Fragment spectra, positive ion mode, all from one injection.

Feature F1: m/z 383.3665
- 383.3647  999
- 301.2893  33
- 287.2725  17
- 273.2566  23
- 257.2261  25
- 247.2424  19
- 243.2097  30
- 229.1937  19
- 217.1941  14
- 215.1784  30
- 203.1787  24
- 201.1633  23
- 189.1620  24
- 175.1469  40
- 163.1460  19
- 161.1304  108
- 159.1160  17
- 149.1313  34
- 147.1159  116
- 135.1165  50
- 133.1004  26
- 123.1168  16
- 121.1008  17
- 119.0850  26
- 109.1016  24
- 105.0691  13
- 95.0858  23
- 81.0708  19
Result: Composition C28H47+; not identified further. Class: Steroids and steroid derivatives. Confidence 1.00. Eluted at 10.9 min.
Possible structures (probability): Campesterol, CC(C)C(C)CCC(C)C1CCC2C3CC=C4CC(O)CCC4(C)C3CCC12C as [M+H-H2O]+: 30% | 6alpha-hydroxycampestanol, CC(C)C(C)CCC(C)C1CCC2C3CC(O)C4CC(O)CCC4(C)C3CCC12C as [M+H-2H2O]+: 4% | other: 66%

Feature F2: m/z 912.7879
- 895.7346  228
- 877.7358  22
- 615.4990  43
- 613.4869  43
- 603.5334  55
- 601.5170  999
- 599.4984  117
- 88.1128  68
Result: Best ion formula, uncertain: C58H104NO6+. The selected precursor is its M+2 isotope peak. Confidence 0.51. Eluted at 9.7 min.

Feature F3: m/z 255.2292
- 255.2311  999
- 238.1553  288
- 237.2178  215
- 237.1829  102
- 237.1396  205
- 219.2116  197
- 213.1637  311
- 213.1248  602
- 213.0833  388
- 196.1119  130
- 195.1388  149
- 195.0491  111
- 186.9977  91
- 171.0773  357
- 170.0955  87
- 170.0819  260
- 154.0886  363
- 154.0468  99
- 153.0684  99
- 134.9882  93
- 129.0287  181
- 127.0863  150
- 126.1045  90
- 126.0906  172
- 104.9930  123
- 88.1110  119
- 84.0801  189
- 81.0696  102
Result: Precursor loses H2O to 237.2178. Eluted at 16.6 min.

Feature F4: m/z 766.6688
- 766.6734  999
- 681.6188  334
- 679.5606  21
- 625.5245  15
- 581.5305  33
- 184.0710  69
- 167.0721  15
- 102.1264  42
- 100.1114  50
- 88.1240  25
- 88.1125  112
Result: Small ions: 100.1114 C6H14N+, 88.1125 C5H14N+. Eluted at 9.1 min.

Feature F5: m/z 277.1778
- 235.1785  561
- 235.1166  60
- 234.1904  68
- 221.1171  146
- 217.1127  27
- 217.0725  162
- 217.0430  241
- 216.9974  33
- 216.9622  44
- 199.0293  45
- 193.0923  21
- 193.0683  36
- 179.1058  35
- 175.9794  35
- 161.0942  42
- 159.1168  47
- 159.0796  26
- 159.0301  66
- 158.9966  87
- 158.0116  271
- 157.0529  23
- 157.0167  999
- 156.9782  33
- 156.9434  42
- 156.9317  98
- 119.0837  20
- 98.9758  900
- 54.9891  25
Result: Reads as calcium adduct ion (CaC11H29N2O3+). Confidence 0.70. Eluted at 13.9 min.

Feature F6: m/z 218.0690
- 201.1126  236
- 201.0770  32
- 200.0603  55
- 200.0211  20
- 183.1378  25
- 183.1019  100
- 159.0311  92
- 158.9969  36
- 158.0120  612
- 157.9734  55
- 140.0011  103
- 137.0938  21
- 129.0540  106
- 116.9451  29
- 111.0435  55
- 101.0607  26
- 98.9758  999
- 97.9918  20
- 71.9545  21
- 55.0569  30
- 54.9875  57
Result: Reads as calcium adduct ion (CaC7H16NO4+). Confidence 0.62. Eluted at 13.8 min.

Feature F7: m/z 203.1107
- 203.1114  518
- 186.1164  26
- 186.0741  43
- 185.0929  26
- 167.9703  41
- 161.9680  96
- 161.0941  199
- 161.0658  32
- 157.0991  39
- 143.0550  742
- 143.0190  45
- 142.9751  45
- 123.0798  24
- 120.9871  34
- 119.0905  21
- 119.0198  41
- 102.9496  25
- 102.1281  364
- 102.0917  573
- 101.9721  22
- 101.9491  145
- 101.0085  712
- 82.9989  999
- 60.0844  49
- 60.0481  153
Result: Unassigned. Eluted at 16.9 min.

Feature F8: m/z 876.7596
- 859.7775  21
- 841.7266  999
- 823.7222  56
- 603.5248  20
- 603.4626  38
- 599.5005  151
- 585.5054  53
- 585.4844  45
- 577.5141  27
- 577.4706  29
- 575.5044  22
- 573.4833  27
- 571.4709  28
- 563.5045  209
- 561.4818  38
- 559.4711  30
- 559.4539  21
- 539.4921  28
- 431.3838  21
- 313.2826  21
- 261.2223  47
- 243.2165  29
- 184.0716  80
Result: Best ion formula, uncertain: C54H102NO7+. Eluted at 9.2 min.

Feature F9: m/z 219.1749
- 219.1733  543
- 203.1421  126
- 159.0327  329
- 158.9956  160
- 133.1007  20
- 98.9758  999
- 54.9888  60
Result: Best ion formula, uncertain: C15H23O+. This spectrum alone may not be enough to confirm it. Much of the strong signal is not assigned to this ion. Eluted at 12.0 min.

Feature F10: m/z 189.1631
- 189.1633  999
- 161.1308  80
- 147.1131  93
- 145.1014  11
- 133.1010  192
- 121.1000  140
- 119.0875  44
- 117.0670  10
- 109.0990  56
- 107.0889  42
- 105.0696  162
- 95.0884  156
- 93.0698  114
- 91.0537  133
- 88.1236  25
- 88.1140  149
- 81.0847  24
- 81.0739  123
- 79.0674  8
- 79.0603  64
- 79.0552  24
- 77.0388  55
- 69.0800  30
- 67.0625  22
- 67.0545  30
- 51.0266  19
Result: Precursor loses C2H4 to 161.1308, C4H8 to 133.1010, C5H8 to 121.1000. Best ion formula, uncertain: C14H21+. This scan alone may not settle the call. Eluted at 10.9 min.

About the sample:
Source given for the study: Homo sapiens
Data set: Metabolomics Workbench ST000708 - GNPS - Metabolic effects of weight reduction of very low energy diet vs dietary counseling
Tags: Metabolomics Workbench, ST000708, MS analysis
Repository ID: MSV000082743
